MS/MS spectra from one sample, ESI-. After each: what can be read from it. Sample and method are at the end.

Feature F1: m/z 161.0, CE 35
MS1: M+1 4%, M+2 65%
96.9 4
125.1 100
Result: The ion is C6H3Cl2O-. Possibly formed in the source. Retention time: 37.6 min.

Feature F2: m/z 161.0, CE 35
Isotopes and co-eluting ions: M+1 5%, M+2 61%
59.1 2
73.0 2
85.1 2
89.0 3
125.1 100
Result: The ion is C6H3Cl2O-. A better scan would help confirm this. Retention time: 37.7 min.

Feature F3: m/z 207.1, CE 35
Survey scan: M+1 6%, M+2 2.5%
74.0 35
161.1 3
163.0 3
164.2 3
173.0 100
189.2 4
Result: Tentative composition C10H11N2OS-. Possibly formed in the source. Retention time: 37.6 min.

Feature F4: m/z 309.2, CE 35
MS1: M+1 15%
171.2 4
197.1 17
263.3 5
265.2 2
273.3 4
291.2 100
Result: Tentative composition C18H29O4-. A better scan would help confirm this. Confidence 0.83. Retention time: 37.5 min.

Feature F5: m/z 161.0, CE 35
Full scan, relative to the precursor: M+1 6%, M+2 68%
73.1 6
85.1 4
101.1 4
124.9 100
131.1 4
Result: Tentative composition C6H3Cl2O-. Possibly formed in the source. Retention time: 37.5 min.

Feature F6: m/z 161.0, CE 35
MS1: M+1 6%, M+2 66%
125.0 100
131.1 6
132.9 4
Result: The ion is C6H3Cl2O-. Possibly formed in the source. Retention time: 37.6 min.

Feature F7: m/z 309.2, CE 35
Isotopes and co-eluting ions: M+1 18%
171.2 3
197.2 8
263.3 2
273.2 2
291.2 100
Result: Tentative composition C18H29O4-. A better scan would help confirm this. Retention time: 37.5 min.

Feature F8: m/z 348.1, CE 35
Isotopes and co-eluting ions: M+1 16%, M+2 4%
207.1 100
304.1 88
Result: Tentatively Ampicillin, CC1(C)SC2C(NC(=O)C(N)c3ccccc3)C(=O)N2C1C(=O)O or a related isomer (C16H19N3O4S, [M-H]-). A better scan would help confirm this. Confidence 0.68. Retention time: 37.5 min.
Ranked candidates for C16H19N3O4S [M-H]-: Ampicillin, CC1(C)SC2C(NC(=O)C(N)c3ccccc3)C(=O)N2C1C(=O)O, p=0.68 | Penicillin T, CC1(C)SC2C(NC(=O)Cc3ccc(N)cc3)C(=O)N2C1C(=O)O, p=0.03 | not listed, p=0.29

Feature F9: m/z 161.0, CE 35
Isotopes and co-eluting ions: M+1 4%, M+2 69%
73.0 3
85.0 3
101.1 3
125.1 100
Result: Tentative composition C6H3Cl2O-. Possibly formed in the source. Retention time: 37.6 min.

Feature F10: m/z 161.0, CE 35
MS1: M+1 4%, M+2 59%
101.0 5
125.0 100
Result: The ion is C6H3Cl2O-. A better scan would help confirm this. Retention time: 37.8 min.

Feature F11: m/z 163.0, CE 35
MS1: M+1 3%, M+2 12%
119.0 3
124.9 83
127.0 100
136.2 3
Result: Likely inorganic or metal-containing ion. A better scan would help confirm this. Confidence 0.78. Retention time: 37.7 min.

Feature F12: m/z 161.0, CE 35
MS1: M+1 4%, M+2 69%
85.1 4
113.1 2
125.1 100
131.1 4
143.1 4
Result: The ion is C6H3Cl2O-. A better scan would help confirm this. Retention time: 37.7 min.

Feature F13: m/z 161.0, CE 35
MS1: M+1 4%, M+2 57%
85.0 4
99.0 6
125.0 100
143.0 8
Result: Tentative composition C6H3Cl2O-. Possibly formed in the source. Retention time: 37.6 min.

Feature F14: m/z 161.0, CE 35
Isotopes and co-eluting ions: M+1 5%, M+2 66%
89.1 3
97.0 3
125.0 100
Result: The ion is C6H3Cl2O-. A better scan would help confirm this. Retention time: 37.7 min.

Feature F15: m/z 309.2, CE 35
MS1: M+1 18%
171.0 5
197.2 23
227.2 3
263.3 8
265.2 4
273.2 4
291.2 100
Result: Tentative composition C18H29O4-. A better scan would help confirm this. Retention time: 37.6 min.

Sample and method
Listed for the study as a whole: Jatropha curcas, blank sample
Instrument: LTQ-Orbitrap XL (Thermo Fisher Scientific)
This injection: organism: Jatropha curcas; dev stage: stage 1 (female flower-buds); tissue: fruit; isolate: KDRI2022_SE15_JC0001
Data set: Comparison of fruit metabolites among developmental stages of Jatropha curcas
